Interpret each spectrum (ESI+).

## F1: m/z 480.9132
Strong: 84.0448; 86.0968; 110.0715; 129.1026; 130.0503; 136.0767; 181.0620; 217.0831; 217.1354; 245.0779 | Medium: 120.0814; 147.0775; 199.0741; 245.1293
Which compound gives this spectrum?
Low-mass fragments fit 86.0968 C5H12N+, 84.0448 C4H6NO+. Elutes at 194 s.

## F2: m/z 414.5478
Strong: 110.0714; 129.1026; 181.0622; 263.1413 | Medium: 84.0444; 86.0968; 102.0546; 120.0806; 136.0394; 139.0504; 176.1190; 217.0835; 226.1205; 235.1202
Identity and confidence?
Low-mass fragments fit 120.0806 C8H10N+, 102.0546 C4H8NO2+, 86.0968 C5H12N+, 84.0444 C4H6NO+. Elutes at 199 s.

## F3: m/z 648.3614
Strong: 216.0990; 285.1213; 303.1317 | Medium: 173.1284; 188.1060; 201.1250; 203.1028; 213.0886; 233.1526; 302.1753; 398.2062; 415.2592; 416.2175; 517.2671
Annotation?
Likely formula C27H49N7O11 ([M+H]+, ion C27H50N7O11+). Elutes at 193 s.
Peaks:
  173.1284 = C8H17N2O2+
  188.1060 = C12H14NO+
  233.1526 = C15H21O2+
  285.1213 = C16H17N2O3+

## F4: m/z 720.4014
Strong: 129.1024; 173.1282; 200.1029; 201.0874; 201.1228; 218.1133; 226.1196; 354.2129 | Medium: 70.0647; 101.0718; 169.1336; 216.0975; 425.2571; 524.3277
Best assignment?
Low-mass fragments fit 101.0718 C4H9N2O+, 70.0647 C4H8N+. Elutes at 209 s.

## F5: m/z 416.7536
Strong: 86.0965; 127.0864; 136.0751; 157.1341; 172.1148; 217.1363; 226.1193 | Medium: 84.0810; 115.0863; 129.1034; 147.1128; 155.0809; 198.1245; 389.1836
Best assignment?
Low-mass fragments fit 157.1341 C8H17N2O+, 115.0863 C5H11N2O+, 86.0965 C5H12N+, 84.0810 C5H10N+. Elutes at 186 s.

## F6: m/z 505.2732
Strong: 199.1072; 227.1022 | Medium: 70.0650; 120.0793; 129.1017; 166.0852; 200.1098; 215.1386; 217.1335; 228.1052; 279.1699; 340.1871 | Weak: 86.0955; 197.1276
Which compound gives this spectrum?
Ranked ion formulas (unconfirmed): C27H41N2O5S+ (100% of fragment height). Low-mass fragments fit 86.0955 C5H12N+, 70.0650 C4H8N+. Elutes at 211 s.

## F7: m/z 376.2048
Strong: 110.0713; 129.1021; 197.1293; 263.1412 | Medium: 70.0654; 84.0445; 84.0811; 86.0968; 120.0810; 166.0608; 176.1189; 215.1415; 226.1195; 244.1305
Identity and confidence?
Ranked ion formulas (unconfirmed): C20H30N3O2S+ (94% of fragment height). Low-mass fragments fit 120.0810 C8H10N+, 86.0968 C5H12N+, 84.0811 C5H10N+, 84.0445 C4H6NO+, 70.0654 C4H8N+. Elutes at 191 s.

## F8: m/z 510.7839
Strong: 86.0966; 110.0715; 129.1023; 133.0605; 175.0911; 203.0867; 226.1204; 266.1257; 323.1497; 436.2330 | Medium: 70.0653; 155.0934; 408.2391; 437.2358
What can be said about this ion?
Low-mass fragments fit 86.0966 C5H12N+, 70.0653 C4H8N+. Elutes at 196 s.

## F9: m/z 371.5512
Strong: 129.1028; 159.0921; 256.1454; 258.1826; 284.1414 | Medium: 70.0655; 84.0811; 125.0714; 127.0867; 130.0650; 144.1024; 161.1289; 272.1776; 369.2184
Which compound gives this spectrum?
Low-mass fragments fit 144.1024 C7H14NO2+, 130.0650 C9H8N+, 129.1028 C6H13N2O+, 84.0811 C5H10N+, 70.0655 C4H8N+. Elutes at 188 s.

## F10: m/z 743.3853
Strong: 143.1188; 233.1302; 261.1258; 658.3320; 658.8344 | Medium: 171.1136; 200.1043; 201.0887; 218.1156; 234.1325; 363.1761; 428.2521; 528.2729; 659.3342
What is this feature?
Low-mass fragments fit 143.1188 C7H15N2O+. Elutes at 198 s.

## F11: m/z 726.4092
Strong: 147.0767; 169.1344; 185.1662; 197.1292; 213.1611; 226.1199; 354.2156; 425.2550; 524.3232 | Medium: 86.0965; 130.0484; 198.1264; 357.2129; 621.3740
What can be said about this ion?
Low-mass fragments fit 169.1344 C9H17N2O+, 86.0965 C5H12N+. Elutes at 208 s.

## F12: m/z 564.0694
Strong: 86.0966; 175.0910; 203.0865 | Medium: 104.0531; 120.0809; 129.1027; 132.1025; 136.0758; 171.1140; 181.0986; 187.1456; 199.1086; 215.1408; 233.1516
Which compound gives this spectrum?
Low-mass fragments fit 132.1025 C6H14NO2+, 120.0809 C8H10N+, 86.0966 C5H12N+. Elutes at 201 s.

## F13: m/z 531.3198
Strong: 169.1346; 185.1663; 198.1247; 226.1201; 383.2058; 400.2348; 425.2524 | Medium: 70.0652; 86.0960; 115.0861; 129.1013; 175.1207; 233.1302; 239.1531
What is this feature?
Low-mass fragments fit 115.0861 C5H11N2O+, 86.0960 C5H12N+, 70.0652 C4H8N+. Elutes at 191 s.

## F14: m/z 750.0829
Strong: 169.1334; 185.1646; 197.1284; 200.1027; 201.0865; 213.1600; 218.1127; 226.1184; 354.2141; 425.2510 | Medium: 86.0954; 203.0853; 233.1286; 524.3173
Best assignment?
Low-mass fragments fit 86.0954 C5H12N+. Elutes at 211 s.

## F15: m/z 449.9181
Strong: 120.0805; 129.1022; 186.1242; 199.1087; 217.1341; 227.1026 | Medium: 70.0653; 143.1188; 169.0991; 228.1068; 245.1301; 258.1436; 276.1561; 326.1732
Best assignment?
Low-mass fragments fit 143.1188 C7H15N2O+, 120.0805 C8H10N+, 70.0653 C4H8N+. Elutes at 209 s.

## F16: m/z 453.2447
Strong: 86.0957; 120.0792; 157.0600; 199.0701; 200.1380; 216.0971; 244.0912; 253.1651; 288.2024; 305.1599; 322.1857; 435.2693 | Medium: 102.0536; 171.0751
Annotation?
Low-mass fragments fit 102.0536 C4H8NO2+, 86.0957 C5H12N+. Elutes at 212 s.

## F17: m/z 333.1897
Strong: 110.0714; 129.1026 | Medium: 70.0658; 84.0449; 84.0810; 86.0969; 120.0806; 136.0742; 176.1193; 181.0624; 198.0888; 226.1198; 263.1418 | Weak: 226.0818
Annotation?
Low-mass fragments fit 120.0806 C8H10N+, 86.0969 C5H12N+, 84.0810 C5H10N+, 84.0449 C4H6NO+, 70.0658 C4H8N+. Elutes at 183 s.

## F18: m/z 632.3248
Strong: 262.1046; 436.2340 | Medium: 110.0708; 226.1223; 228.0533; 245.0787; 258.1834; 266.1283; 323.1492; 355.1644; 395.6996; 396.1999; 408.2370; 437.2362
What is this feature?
Unassigned. Elutes at 190 s.

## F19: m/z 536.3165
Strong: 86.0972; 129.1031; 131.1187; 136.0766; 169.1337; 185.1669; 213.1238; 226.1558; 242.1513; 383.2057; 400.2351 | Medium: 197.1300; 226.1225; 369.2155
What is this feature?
Low-mass fragments fit 131.1187 C6H15N2O+, 129.1031 C6H13N2O+, 86.0972 C5H12N+. Elutes at 201 s.

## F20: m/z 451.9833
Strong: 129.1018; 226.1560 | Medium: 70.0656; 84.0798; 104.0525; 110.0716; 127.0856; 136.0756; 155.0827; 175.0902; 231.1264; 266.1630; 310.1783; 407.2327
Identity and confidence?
Low-mass fragments fit 84.0798 C5H10N+, 70.0656 C4H8N+. Elutes at 185 s.

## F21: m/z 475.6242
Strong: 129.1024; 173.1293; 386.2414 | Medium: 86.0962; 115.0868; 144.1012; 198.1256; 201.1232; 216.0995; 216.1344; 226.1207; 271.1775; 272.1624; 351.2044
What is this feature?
Low-mass fragments fit 115.0868 C5H11N2O+, 86.0962 C5H12N+. Elutes at 183 s.

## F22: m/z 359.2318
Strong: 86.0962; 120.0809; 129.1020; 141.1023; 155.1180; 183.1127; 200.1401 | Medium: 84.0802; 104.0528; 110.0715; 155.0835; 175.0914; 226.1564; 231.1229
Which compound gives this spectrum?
Best ion formula, uncertain: C16H31N4O5+. This scan alone may not settle the call. Elutes at 185 s.
Peaks:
  84.0802 = C5H10N+
  86.0962 = C5H12N+
  110.0715 = C5H8N3+
  120.0809 = C8H10N+
  129.1020 = C6H13N2O+
  141.1023 = C7H13N2O+
  155.0835 = C12H11+
  155.1180 = C8H15N2O+
  183.1127 = C9H15N2O2+
  231.1229 = C11H19O5+
Chance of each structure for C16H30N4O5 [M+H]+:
  CC(C)CC(NC(=O)CNC(=O)C(CC(C)C)NC(=O)CN)C(=O)O, p=0.10
  none of these, p=0.90

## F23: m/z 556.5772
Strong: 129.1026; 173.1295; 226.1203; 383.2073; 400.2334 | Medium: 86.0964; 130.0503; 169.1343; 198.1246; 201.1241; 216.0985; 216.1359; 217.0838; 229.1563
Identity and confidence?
Low-mass fragments fit 169.1343 C9H17N2O+, 86.0964 C5H12N+. Elutes at 192 s.

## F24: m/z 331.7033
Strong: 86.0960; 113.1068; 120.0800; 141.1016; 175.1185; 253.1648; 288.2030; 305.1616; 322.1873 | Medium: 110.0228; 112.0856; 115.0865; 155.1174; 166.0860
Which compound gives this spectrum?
Low-mass fragments fit 115.0865 C5H11N2O+, 113.1068 C6H13N2+, 86.0960 C5H12N+. Elutes at 210 s.

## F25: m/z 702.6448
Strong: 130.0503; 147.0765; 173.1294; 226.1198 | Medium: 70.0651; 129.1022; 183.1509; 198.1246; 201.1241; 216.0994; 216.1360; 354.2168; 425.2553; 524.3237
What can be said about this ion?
Low-mass fragments fit 70.0651 C4H8N+. Elutes at 205 s.

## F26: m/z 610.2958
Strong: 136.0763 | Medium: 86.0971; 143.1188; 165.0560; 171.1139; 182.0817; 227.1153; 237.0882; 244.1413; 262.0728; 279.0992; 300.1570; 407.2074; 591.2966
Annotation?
Low-mass fragments fit 143.1188 C7H15N2O+, 86.0971 C5H12N+. Elutes at 194 s.

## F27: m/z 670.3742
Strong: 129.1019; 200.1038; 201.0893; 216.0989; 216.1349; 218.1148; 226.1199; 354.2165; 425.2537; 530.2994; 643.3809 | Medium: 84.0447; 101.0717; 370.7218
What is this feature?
Low-mass fragments fit 101.0717 C4H9N2O+, 84.0447 C4H6NO+. Elutes at 203 s.

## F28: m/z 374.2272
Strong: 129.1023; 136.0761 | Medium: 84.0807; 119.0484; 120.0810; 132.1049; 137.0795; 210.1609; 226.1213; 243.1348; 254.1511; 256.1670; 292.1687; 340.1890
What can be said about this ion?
Best ion formula, uncertain: C17H32N3O6+. This scan alone may not settle the call. Elutes at 195 s.
Peaks:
  84.0807 = C5H10N+
  119.0484 = C8H7O+
  120.0810 = C8H10N+
  129.1023 = C6H13N2O+
  136.0761 = C8H10NO+
  226.1213 = C15H16NO+
Chance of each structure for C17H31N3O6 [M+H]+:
  Ile-Glu-Ile, CCC(C)C(N)C(=O)NC(CCC(=O)O)C(=O)NC(C(=O)O)C(C)CC, p=0.10
  Ile-Glu-Leu, CCC(C)C(N)C(=O)NC(CCC(=O)O)C(=O)NC(CC(C)C)C(=O)O, p=0.08
  Leu-Glu-Ile, CCC(C)C(NC(=O)C(CCC(=O)O)NC(=O)C(N)CC(C)C)C(=O)O, p=0.06
  Leu-Glu-Leu, CC(C)CC(N)C(=O)NC(CCC(=O)O)C(=O)NC(CC(C)C)C(=O)O, p=0.05
  none of these, p=0.71

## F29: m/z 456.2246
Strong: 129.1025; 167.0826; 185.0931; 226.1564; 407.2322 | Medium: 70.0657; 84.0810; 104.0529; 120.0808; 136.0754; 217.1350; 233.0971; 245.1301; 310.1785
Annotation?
Low-mass fragments fit 120.0808 C8H10N+, 84.0810 C5H10N+, 70.0657 C4H8N+. Elutes at 202 s.

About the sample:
Source: Mus musculus
Acquired on: impact
Method: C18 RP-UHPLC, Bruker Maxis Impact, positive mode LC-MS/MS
Tags: GNPS, Metabolomics, mus musculus
